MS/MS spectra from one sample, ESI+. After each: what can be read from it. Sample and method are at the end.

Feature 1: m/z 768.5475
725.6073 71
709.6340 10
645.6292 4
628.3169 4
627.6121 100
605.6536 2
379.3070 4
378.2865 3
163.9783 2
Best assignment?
The ion is C41H80NNaO8P+. A better scan would help confirm this. Some main peaks are unassigned, so the spectrum may be mixed. Observed at 3524 s.

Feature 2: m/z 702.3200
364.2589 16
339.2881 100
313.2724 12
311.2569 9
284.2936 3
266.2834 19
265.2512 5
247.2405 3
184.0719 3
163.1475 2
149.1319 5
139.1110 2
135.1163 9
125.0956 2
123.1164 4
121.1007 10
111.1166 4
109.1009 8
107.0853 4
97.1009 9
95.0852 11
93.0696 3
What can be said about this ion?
Low-mass fragments fit 149.1319 C11H17+, 135.1163 C10H15+, 121.1007 C9H13+, 109.1009 C8H13+, 97.1009 C7H13+, 95.0852 C7H11+. Observed at 3538 s.

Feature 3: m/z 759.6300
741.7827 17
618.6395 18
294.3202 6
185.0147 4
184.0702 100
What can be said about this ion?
Best ion formula, uncertain: C43H88N2O6P+. Observed at 3501 s.

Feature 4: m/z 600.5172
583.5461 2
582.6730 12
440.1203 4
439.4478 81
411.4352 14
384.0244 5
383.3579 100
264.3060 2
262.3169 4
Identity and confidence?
The ion is C35H70NO6+. A better scan would help confirm this. Observed at 3565 s.

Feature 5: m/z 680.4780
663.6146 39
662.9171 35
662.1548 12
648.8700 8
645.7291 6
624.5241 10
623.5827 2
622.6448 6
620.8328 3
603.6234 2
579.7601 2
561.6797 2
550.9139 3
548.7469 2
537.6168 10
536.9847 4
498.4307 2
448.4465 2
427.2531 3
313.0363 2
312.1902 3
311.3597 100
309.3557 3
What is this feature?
The ion is C42H67NO4P+. Another ion of the same compound would help confirm this. Some main peaks are unassigned, so the spectrum may be mixed. Observed at 3550 s.

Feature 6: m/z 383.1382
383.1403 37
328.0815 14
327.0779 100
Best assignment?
C22H24O4P+; most likely C22H23O4P as [M+H]+. No structure assigned. A better scan would help confirm this. Observed at 3503 s.
Chance of each structure for C22H23O4P [M+H]+: (2-tert-butylphenyl) diphenyl phosphate, CC(C)(C)c1ccccc1OP(=O)(Oc1ccccc1)Oc1ccccc1: 25%; (4-tert-butylphenyl) diphenyl phosphate, CC(C)(C)c1ccc(OP(=O)(Oc2ccccc2)Oc2ccccc2)cc1: 18%; other: 57%
Fragment ions: 327.0779: C18H16O4P+ (C4H8 lost); 383.1403: C22H24O4P+ (precursor)

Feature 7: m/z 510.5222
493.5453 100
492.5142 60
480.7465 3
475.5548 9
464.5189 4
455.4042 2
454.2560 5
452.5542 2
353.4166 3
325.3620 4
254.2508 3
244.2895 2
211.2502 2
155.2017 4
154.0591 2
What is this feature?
Best ion formula, uncertain: C33H68NO2+. Observed at 3562 s.

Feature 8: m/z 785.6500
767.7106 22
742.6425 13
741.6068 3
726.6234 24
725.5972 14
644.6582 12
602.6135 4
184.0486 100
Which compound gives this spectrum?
Likely the lipid SM 40:2;O2 (C45H89N2O6P, [M+H]+). Observed at 3532 s.
Fragment ions: 725.5972: C42H82N2O5P+ (C3H8O lost); 742.6425: C44H89NO5P+ (HNCO lost)

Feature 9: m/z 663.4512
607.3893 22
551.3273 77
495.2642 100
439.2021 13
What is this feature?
Likely Tris(2,4-di-tert-butylphenyl)phosphate, CC(C)(C)c1ccc(OP(=O)(Oc2ccc(C(C)(C)C)cc2C(C)(C)C)Oc2ccc(C(C)(C)C)cc2C(C)(C)C)c(C(C)(C)C)c1 or a close isomer (C42H63O4P, [M+H]+). Observed at 3549 s.
Chance of each structure for C42H63O4P [M+H]+: Tris(2,4-di-tert-butylphenyl)phosphate, CC(C)(C)c1ccc(OP(=O)(Oc2ccc(C(C)(C)C)cc2C(C)(C)C)Oc2ccc(C(C)(C)C)cc2C(C)(C)C)c(C(C)(C)C)c1: 40%; tris(3,5-ditert-butylphenyl) phosphate, CC(C)(C)c1cc(OP(=O)(Oc2cc(C(C)(C)C)cc(C(C)(C)C)c2)Oc2cc(C(C)(C)C)cc(C(C)(C)C)c2)cc(C(C)(C)C)c1: 4%; other: 56%
Fragment ions: 439.2021: C26H32O4P+; 495.2642: C30H40O4P+; 551.3273: C34H48O4P+; 607.3893: C38H56O4P+ (C4H8 lost)

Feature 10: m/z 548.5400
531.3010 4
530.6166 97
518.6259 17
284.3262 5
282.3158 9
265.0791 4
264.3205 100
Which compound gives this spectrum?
The ion is C36H70NO2+. A better scan would help confirm this. Some main peaks are unassigned, so the spectrum may be mixed. Observed at 3507 s.

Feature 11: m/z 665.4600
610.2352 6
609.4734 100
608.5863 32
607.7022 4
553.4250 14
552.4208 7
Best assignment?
Best ion formula, uncertain: C42H64O4P+. What was isolated is the M+2 isotope of that ion. Observed at 3551 s.

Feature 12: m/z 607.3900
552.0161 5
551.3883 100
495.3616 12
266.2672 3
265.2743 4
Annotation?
Best ion formula, uncertain: C38H56O4P+. A better scan would help confirm this. Some main peaks are unassigned, so the spectrum may be mixed. Observed at 3552 s.

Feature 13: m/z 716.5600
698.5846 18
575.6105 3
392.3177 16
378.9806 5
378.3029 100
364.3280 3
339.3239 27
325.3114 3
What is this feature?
Best ion formula, uncertain: C40H79NO7P+. A better scan would help confirm this. Observed at 3548 s.
Fragment ions: 339.3239: C22H43O2+

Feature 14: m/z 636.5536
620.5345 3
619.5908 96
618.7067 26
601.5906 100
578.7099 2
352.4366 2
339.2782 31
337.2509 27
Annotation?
The ion is C39H74NO5+. A better scan would help confirm this. Some main peaks are unassigned, so the spectrum may be mixed. Observed at 3566 s.

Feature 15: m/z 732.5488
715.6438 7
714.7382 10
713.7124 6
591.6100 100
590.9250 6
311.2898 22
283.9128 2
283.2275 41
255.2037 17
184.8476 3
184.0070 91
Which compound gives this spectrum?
Best ion formula, uncertain: C40H79NO8P+. Some main peaks are unassigned, so the spectrum may be mixed. Observed at 3573 s.

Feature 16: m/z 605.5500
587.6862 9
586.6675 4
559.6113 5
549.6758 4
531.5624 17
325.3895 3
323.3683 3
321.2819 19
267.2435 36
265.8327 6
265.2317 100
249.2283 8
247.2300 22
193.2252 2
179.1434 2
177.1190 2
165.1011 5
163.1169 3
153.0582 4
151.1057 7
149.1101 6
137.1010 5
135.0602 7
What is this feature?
The ion is C39H73O4+. A better scan would help confirm this. Observed at 3512 s.

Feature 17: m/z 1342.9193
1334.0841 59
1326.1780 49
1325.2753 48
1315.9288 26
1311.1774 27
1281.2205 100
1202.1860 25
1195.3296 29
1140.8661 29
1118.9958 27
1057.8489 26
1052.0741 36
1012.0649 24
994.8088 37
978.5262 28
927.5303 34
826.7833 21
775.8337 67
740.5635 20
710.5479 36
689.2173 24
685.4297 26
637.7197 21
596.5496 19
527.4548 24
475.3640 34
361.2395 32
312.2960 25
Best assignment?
Best ion formula, uncertain: C84H130NO8P2+. Another ion of the same compound would help confirm this. Some main peaks are unassigned, so the spectrum may be mixed. Observed at 3582 s.

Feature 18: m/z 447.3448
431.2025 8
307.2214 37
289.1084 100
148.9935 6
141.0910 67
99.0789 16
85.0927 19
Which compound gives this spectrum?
C28H47O4+; most likely C28H46O4 as [M+H]+. No structure assigned. Some main peaks are unassigned, so the spectrum may be mixed. Observed at 3525 s.

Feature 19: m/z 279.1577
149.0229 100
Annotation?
Tentatively Dibutyl phthalate, CCCCOC(=O)c1ccccc1C(=O)OCCCC or a related isomer (C16H22O4, [M+H]+). Likely class: Benzene and substituted derivatives. Observed at 3562 s.
Chance of each structure for C16H22O4 [M+H]+: Dibutyl phthalate, CCCCOC(=O)c1ccccc1C(=O)OCCCC: 52%; Diisobutyl phthalate, CC(C)COC(=O)c1ccccc1C(=O)OCC(C)C: 7%; MEHP, CCCCC(CC)COC(=O)c1ccccc1C(=O)O: 5%; other: 36%
Fragment ions: 149.0229: C8H5O3+

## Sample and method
Species: Homo sapiens
MS platform: LTQ Orbitrap Velos
Time: 0 h
Treatment: mock infection (control)
Material: primary lung fibroblasts
Method: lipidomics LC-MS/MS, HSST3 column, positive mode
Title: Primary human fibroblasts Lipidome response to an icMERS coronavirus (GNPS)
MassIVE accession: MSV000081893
